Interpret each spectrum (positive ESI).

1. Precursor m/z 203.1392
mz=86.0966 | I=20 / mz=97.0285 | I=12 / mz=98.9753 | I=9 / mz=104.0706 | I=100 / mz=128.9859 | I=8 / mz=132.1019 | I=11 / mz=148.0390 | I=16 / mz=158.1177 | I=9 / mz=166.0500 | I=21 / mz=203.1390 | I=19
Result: Tentative composition C9H19N2O3+. (p = 0.63). Retention 31 s.
Peak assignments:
m/z 203.1390 C9H19N2O3+ precursor
m/z 158.1177 C8H16NO2+
m/z 132.1019 C6H14NO2+
m/z 104.0706 C4H10NO2+
m/z 97.0285 C5H5O2+
m/z 86.0966 C5H12N+

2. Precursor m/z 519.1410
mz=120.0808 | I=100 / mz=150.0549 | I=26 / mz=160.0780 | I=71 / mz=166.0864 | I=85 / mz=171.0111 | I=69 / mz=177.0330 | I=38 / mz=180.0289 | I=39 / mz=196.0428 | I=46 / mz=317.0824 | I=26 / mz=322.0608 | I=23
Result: Tentative composition C19H27N4O11S+. This scan alone may not settle the call. (p = 0.72). Retention 30 s.
Peak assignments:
m/z 322.0608 C11H16NO8S+
m/z 317.0824 C8H17N2O11+
m/z 196.0428 C9H10NO2S+
m/z 180.0289 C8H6NO4+
m/z 171.0111 C7H7O3S+
m/z 166.0864 C9H12NO2+
m/z 150.0549 C8H8NO2+
m/z 120.0808 C8H10N+

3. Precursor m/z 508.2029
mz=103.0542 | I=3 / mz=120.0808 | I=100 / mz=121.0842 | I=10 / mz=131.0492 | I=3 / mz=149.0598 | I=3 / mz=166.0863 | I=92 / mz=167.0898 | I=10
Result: Tentative composition C21H34NO13+. Another ion of the same compound would help confirm this. (p = 0.83). Retention 32 s.
Peak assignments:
m/z 166.0863 C9H12NO2+
m/z 120.0808 C8H10N+

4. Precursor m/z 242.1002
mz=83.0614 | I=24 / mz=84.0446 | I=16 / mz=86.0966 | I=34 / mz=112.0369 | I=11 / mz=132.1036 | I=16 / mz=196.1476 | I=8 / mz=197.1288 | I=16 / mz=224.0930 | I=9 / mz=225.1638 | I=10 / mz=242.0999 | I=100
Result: Tentative composition C9H17NNaO5+. This scan alone may not settle the call. Retention 35 s.

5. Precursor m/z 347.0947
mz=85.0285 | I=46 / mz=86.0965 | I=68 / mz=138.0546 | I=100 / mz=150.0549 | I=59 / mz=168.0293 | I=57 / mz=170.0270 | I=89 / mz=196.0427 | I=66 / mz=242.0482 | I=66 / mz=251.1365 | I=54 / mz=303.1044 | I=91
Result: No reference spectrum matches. Formula: undetermined. Mass differences fit CO2 to 303.1044. By mass alone: 86.0965 C5H12N+, 85.0285 C4H5O2+. Possible markers: 86.0965 (leucine or isoleucine immonium). Retention 33 s.

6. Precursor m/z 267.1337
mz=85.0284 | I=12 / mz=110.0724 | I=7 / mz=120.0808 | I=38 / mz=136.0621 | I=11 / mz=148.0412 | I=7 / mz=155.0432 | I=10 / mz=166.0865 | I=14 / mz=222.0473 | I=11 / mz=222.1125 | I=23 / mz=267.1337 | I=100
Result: Ion C13H19N2O4+, likely [M+H]+ of C13H18N2O4; structure open. (p = 0.75). Retention 33 s.
Peak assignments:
m/z 267.1337 C13H19N2O4+ precursor
m/z 222.1125 C12H16NO3+
m/z 166.0865 C9H12NO2+
m/z 120.0808 C8H10N+
m/z 85.0284 C4H5O2+
Possible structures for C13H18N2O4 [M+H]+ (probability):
0.09 H-Thr-Phe-OH, CC(O)C(N)C(=O)NC(Cc1ccccc1)C(=O)O
0.04 NCC(O)CC(=O)NC(Cc1ccccc1)C(=O)O (in silico)
0.87 other

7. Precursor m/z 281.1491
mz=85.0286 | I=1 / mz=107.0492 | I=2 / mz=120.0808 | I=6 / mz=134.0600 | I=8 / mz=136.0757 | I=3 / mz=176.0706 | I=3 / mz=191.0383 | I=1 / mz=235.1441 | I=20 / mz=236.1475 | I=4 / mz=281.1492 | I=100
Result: Ion C14H21N2O4+, likely [M+H]+ of C14H20N2O4; structure open. This scan alone may not settle the call. (p = 0.70). Retention 33 s.
Peak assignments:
m/z 281.1492 C14H21N2O4+ precursor
m/z 235.1441 C13H19N2O2+
m/z 176.0706 C10H10NO2+
m/z 136.0757 C8H10NO+
m/z 134.0600 C8H8NO+
m/z 120.0808 C8H10N+
m/z 107.0492 C7H7O+
m/z 85.0286 C4H5O2+

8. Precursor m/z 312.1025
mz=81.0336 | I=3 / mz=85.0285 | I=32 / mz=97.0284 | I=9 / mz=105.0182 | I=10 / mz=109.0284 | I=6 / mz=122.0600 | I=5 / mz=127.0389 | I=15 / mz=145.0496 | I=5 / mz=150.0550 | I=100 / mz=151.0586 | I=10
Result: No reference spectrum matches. Ranked ion formulas (unconfirmed): C18H15FNO3+ (76% of fragment height). By mass alone: 127.0389 C6H7O3+, 109.0284 C6H5O2+, 105.0182 C3H5O4+, 97.0284 C5H5O2+, 85.0285 C4H5O2+. Retention 34 s.

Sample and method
Species: Zea mays
MS platform: Q-Exactive
Preparation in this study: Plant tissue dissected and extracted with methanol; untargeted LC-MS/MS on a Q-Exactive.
Treatment: untreated control
Extract: methanol
Material: corn plant tissue
Dataset: Corn-Bacillus Interaction V
MassIVE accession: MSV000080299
